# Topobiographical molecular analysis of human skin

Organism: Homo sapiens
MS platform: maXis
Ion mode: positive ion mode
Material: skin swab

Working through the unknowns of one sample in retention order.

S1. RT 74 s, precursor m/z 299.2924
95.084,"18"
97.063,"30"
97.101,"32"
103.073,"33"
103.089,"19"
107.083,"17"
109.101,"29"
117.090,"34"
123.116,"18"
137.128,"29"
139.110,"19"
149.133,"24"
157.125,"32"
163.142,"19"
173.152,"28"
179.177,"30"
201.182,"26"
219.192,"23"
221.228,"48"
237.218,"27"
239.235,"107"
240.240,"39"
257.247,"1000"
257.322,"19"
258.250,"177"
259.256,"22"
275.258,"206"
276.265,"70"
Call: Best ion formula, uncertain: C19H39O2+.
Ranked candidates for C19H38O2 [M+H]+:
- Isopropyl palmitate, CCCCCCCCCCCCCCCC(=O)OC(C)C, p=0.19
- Methyl stearate, CCCCCCCCCCCCCCCCCC(=O)OC, p=0.04
- none of these, p=0.77
Annotated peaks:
- 239.235 C16H31O+ (loss of C3H8O)
- 257.247 C16H33O2+ (loss of C3H6)

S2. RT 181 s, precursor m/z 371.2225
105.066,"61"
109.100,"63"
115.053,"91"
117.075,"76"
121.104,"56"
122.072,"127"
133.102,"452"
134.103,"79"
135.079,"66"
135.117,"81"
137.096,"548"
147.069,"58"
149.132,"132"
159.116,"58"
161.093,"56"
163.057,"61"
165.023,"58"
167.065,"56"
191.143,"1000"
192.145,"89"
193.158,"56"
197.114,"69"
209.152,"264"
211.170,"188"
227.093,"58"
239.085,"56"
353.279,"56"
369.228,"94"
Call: Best ion formula, uncertain: C23H31O4+.
Annotated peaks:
- 109.100 C8H13+
- 115.053 C9H7+
- 133.102 C10H13+
- 135.079 C9H11O+
- 135.117 C10H15+
- 137.096 C9H13O+
- 149.132 C11H17+
- 159.116 C12H15+
- 161.093 C11H13O+
- 191.143 C13H19O+
- 193.158 C13H21O+
- 197.114 C11H17O3+
- 209.152 C13H21O2+
- 211.170 C13H23O2+

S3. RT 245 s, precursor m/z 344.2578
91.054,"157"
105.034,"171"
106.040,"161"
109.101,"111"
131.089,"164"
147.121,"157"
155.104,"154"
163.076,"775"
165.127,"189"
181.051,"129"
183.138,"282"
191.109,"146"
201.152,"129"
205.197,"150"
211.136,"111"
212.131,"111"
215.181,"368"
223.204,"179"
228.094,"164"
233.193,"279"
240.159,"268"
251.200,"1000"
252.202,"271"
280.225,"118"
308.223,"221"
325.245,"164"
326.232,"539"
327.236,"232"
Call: Best ion formula, uncertain: C22H34NO2+.

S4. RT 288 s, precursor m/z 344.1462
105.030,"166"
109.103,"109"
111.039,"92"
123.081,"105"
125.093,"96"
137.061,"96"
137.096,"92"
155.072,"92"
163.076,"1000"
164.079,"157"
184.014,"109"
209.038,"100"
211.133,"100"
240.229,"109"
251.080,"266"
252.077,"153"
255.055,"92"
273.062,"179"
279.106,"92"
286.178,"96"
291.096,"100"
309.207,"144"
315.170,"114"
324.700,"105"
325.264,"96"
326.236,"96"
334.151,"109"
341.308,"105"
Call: Likely formula C19H21NO5 ([M+H]+, ion C19H22NO5+). This scan alone may not settle the call.
Annotated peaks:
- 123.081 C8H11O+
- 137.096 C9H13O+
- 163.076 C10H11O2+

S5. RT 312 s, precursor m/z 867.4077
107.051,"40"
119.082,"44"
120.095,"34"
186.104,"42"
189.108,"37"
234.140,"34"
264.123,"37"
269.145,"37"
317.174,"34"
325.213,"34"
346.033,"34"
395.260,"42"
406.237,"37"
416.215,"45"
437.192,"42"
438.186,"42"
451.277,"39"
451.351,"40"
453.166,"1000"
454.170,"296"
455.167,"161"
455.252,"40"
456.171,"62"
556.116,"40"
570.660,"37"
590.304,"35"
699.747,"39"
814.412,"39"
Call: Best ion formula, uncertain: C40H65O20+. The selected precursor is its M+2 isotope peak.

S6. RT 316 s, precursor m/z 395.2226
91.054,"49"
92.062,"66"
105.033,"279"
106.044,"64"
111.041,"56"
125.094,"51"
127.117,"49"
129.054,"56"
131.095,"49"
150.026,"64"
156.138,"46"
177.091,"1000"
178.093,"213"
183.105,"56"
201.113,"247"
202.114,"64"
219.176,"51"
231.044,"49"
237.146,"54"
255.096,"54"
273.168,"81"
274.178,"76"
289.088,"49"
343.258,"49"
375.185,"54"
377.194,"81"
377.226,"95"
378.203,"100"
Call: Best ion formula, uncertain: C25H31O4+. This scan alone may not settle the call.
Annotated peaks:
- 91.054 C7H7+
- 105.033 C7H5O+
- 125.094 C8H13O+
- 129.054 C6H9O3+
- 177.091 C11H13O2+
- 201.113 C10H17O4+
- 219.176 C15H23O+
- 237.146 C14H21O3+

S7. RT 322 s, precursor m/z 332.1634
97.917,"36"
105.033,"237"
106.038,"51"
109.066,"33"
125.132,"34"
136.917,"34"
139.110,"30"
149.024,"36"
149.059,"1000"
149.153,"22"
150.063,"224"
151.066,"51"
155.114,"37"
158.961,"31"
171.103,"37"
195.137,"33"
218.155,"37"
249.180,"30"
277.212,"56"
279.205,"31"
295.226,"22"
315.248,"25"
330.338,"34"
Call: Best ion formula, uncertain: C16H27ClNO4+. The call may need more than this one scan.
Ranked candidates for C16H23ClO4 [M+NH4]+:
- O=C(OCCOCCOCCCCCCl)c1ccccc1 (in silico), p=0.12
- none of these, p=0.88
Annotated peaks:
- 105.033 C7H5O+
- 149.059 C9H9O2+

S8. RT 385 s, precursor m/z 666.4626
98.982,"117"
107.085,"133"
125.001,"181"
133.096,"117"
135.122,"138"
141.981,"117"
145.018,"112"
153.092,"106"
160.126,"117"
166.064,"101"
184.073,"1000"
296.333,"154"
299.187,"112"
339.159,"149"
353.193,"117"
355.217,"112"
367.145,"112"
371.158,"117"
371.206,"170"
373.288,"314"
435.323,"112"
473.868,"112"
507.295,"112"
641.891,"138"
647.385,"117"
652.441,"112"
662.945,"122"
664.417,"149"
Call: Best ion formula, uncertain: C34H69NO9P+. This scan alone may not settle the call.
Annotated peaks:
- 98.982 H4O4P+
- 107.085 C8H11+
- 125.001 C2H6O4P+
- 166.064 C12H8N+
- 296.333 C20H42N+
- 353.193 C19H29O6+
- 367.145 C15H28O8P+
- 373.288 C21H42O3P+
- 435.323 C23H48O5P+

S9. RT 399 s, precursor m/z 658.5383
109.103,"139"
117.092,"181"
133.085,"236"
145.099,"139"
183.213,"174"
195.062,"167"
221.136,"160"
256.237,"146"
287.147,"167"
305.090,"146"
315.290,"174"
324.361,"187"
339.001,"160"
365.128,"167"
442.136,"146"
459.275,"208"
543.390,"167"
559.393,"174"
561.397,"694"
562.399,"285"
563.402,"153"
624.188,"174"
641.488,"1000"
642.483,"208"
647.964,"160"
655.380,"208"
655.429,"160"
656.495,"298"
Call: Best ion formula, uncertain: C41H72NO5+.

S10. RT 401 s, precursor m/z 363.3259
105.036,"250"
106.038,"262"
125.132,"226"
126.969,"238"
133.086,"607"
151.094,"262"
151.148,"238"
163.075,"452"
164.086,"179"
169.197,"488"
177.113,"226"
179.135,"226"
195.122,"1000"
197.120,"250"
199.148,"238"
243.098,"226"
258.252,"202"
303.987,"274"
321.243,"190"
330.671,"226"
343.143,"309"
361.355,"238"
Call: Best ion formula, uncertain: C22H44NaO2+. Another ion of the same compound would help confirm this. Some main peaks are unassigned, so the spectrum may be mixed.

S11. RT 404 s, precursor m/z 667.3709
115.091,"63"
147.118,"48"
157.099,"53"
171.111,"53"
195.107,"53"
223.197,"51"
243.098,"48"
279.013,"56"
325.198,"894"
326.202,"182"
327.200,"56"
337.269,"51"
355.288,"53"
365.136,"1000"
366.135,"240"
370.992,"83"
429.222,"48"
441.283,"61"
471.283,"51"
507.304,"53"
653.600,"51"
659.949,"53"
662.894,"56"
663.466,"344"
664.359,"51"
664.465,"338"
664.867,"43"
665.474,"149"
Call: Best ion formula, uncertain: C30H60NaO12S+. Another ion of the same compound would help confirm this.

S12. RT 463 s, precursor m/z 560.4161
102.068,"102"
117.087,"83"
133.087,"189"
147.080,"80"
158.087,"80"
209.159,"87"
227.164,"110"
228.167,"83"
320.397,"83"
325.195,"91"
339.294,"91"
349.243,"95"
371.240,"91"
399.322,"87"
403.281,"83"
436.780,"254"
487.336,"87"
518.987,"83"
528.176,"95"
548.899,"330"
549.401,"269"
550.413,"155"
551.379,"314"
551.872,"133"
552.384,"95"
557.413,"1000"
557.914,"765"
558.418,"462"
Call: Best ion formula, uncertain: C28H59NNaO8+. Another ion of the same compound would help confirm this. Some main peaks are unassigned, so the spectrum may be mixed.

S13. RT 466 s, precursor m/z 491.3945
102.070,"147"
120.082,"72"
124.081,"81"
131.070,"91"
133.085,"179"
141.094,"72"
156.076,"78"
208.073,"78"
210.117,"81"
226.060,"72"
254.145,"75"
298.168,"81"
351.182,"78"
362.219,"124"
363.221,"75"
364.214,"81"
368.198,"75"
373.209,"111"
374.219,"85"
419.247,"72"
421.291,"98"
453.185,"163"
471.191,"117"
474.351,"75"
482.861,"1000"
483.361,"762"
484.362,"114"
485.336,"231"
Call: Best ion formula, uncertain: C27H55O7+. Another ion of the same compound would help confirm this. Some main peaks are unassigned, so the spectrum may be mixed.

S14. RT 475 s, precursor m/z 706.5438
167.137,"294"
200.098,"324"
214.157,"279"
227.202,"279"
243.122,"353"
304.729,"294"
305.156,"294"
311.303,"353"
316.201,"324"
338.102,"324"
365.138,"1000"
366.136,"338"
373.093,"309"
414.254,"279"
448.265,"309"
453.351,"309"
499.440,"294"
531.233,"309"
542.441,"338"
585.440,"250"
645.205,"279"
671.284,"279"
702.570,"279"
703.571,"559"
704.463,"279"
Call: Best ion formula, uncertain: C38H77NO8P+. This scan alone may not settle the call.

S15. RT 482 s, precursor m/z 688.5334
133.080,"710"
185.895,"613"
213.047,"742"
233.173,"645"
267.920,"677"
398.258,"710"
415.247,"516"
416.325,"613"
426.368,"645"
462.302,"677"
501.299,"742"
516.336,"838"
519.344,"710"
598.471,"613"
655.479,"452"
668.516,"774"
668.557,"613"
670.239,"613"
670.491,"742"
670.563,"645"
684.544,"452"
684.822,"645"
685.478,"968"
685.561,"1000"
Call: Best ion formula, uncertain: C36H75NNaO9+. Another ion of the same compound would help confirm this.

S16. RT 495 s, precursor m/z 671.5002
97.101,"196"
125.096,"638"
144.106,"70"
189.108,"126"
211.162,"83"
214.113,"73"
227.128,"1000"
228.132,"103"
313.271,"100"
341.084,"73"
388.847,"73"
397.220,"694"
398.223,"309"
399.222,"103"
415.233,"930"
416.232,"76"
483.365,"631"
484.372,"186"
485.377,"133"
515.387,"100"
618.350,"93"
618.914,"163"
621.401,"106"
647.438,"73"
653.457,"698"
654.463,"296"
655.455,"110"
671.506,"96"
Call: Best ion formula, uncertain: C38H71O9+.
Annotated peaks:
- 97.101 C7H13+
- 125.096 C8H13O+
- 227.128 C12H19O4+
- 313.271 C19H37O3+
- 415.233 C21H35O8+
- 483.365 C28H51O6+
- 485.377 C28H53O6+
- 515.387 C29H55O7+
- 671.506 C38H71O9+ (precursor)

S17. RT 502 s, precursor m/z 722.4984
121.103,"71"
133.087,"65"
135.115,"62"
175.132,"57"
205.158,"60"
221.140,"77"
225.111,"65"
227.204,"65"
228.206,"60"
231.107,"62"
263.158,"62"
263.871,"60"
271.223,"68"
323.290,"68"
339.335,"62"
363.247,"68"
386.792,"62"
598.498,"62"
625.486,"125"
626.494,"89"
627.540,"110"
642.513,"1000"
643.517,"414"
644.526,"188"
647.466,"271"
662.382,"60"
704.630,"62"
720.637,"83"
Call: Best ion formula, uncertain: C37H73NO10P+.

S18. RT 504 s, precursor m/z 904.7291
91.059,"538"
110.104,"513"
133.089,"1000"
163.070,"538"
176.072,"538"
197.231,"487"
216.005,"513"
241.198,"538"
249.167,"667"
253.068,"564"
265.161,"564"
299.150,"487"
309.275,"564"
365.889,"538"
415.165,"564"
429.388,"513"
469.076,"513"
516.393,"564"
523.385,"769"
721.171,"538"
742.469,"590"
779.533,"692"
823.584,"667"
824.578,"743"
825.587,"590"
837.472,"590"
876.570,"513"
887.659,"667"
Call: Best ion formula, uncertain: C58H98NO6+. This scan alone may not settle the call.

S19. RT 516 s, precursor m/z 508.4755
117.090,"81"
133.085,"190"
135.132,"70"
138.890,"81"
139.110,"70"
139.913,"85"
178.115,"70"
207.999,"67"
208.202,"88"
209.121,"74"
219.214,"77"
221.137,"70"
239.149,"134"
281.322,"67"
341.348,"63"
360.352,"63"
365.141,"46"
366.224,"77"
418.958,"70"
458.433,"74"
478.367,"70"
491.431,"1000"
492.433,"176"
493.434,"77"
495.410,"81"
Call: Best ion formula, uncertain: C32H62NO3+. This scan alone may not settle the call.
